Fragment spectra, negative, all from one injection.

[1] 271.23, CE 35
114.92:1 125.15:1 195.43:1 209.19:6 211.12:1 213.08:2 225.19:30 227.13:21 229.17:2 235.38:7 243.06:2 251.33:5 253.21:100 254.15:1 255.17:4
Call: Tentative composition C16H31O3-. A better scan would help confirm this. Retention 92.4 min.

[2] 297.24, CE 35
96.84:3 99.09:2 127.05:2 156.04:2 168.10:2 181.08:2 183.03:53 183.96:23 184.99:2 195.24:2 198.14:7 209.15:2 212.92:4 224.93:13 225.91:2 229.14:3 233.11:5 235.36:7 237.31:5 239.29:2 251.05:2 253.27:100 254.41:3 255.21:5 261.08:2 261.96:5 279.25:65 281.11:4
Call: Tentative composition C18H33O3-. The call may need more than this one scan. Retention 92.6 min.

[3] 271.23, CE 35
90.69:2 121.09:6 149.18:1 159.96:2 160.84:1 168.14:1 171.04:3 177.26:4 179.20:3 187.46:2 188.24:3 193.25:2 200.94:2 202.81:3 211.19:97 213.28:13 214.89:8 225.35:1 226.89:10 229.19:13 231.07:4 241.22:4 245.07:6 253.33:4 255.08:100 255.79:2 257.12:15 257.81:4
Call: Tentative composition C16H31O3-. A better scan would help confirm this. Retention 92.1 min.

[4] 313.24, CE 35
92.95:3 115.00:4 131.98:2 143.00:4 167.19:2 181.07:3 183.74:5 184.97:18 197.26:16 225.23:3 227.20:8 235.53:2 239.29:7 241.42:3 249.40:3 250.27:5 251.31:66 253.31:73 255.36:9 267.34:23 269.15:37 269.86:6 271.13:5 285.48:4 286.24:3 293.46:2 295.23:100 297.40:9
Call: Tentative composition C18H33O4-. The call may need more than this one scan. Retention 92.0 min.

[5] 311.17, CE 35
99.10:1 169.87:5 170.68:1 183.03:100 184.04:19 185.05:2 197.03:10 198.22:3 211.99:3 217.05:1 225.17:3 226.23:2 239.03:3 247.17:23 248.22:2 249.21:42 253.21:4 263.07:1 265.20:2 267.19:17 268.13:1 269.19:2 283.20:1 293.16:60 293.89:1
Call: Tentative composition C17H27O3S-. The call may need more than this one scan. Retention 91.8 min.

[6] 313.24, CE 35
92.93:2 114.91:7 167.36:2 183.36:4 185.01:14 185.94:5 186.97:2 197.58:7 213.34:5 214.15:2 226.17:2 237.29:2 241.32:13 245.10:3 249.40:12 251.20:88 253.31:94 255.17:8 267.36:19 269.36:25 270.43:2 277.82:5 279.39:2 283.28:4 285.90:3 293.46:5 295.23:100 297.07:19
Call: Tentative composition C18H33O4-. The call may need more than this one scan. Retention 92.0 min.

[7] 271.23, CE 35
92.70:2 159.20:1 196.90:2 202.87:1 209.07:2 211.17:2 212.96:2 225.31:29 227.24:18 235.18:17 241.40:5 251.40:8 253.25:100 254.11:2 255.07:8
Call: Tentative composition C16H31O3-. A better scan would help confirm this. Retention 92.5 min.

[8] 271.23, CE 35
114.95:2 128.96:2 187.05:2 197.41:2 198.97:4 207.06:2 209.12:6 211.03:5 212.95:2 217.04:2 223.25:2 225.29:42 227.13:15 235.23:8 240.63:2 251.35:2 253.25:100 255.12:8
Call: Tentative composition C16H31O3-. A better scan would help confirm this. Retention 92.1 min.

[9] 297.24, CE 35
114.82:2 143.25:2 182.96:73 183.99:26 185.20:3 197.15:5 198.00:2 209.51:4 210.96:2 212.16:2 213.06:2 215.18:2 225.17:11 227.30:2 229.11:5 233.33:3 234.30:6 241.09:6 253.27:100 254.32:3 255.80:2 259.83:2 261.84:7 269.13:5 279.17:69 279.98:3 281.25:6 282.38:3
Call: Tentative composition C18H33O3-. The call may need more than this one scan. Retention 91.7 min.

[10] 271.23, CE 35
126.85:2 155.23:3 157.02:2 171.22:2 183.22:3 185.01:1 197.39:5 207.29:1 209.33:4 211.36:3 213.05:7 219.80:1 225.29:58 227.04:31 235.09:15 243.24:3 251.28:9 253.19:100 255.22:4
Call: Tentative composition C16H31O3-. A better scan would help confirm this. Retention 91.9 min.

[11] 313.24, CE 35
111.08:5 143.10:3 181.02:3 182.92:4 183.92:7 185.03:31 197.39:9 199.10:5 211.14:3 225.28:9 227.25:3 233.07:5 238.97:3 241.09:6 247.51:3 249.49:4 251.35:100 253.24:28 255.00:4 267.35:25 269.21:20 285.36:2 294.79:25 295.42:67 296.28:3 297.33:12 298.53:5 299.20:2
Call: Tentative composition C18H33O4-. The call may need more than this one scan. Retention 92.5 min.

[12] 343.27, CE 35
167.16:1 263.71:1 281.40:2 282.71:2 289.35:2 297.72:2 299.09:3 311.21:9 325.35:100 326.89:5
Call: Tentative composition C19H36NO4-. The selected precursor is its M+1 isotope peak. Retention 91.9 min.

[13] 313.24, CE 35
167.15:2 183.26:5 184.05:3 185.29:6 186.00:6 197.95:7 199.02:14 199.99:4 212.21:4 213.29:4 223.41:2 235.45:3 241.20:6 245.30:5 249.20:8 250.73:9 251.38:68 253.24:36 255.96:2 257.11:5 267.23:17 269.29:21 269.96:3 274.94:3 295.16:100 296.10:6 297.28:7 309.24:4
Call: Tentative composition C18H33O4-. The call may need more than this one scan. Retention 92.5 min.

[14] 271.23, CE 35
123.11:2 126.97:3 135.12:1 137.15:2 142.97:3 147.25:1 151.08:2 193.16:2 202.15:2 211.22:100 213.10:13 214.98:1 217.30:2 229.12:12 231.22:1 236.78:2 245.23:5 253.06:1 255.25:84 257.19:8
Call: Tentative composition C16H31O3-. A better scan would help confirm this. Retention 92.4 min.

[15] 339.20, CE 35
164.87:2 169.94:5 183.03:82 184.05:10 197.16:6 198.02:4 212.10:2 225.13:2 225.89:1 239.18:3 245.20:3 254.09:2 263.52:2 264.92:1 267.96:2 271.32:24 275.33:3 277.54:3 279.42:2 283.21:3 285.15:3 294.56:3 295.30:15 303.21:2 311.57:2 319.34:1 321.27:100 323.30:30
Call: Tentative composition C19H31O3S-. The call may need more than this one scan. The spectrum may be mixed. Retention 92.8 min.

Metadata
Acquired on: LTQ-FT (Thermo Fisher Scientific)
Run details: a blank or control run
Title: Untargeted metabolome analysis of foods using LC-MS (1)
